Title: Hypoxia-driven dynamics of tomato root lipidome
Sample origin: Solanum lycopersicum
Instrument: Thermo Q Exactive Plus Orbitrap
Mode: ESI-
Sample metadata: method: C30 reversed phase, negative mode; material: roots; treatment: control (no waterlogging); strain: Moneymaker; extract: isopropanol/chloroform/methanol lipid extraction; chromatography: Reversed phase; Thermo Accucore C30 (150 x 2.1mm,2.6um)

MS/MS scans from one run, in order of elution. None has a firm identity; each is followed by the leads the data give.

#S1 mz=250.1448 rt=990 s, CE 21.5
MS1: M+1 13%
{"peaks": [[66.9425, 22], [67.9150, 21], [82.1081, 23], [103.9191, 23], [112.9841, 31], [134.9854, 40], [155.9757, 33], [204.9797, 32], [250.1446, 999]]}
Likely inorganic or metal-containing ion. This scan alone may not settle the call. (p = 0.78)

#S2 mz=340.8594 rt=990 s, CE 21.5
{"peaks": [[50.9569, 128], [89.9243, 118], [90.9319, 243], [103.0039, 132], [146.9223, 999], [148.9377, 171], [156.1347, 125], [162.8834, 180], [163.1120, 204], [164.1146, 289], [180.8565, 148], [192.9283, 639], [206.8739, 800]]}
Likely inorganic or metal-containing ion. (p = 0.80) The spectrum may be mixed.

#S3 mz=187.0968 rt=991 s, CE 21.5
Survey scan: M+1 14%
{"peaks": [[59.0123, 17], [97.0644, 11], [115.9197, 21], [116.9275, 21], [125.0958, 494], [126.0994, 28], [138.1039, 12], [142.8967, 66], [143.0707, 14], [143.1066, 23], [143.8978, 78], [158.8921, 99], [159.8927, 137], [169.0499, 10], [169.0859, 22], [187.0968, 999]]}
Likely inorganic or metal-containing ion. This scan alone may not settle the call. (p = 0.78)

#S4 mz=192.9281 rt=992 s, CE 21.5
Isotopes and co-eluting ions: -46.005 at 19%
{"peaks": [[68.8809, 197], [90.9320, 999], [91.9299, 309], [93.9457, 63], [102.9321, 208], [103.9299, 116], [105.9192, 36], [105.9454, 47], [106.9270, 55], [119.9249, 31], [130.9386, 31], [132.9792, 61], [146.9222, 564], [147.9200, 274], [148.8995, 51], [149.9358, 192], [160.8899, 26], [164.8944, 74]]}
Likely inorganic or metal-containing ion. (p = 0.80)

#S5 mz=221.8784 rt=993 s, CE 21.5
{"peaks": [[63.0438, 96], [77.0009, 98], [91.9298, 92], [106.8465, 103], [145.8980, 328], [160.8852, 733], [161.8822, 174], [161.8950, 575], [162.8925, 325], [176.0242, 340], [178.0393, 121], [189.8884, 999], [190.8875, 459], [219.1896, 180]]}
Likely inorganic or metal-containing ion. (p = 0.80)

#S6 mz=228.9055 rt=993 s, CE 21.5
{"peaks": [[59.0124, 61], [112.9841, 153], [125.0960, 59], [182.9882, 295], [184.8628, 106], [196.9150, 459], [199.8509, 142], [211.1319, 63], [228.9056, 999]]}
Likely inorganic or metal-containing ion. (p = 0.80) The spectrum may be mixed.

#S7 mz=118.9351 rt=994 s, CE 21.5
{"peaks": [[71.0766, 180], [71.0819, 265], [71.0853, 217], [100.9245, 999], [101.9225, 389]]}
Likely inorganic or metal-containing ion. This scan alone may not settle the call. (p = 0.78) The spectrum may be mixed.

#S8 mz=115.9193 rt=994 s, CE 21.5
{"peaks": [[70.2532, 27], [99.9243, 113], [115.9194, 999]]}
Likely inorganic or metal-containing ion. This scan alone may not settle the call. (p = 0.78)
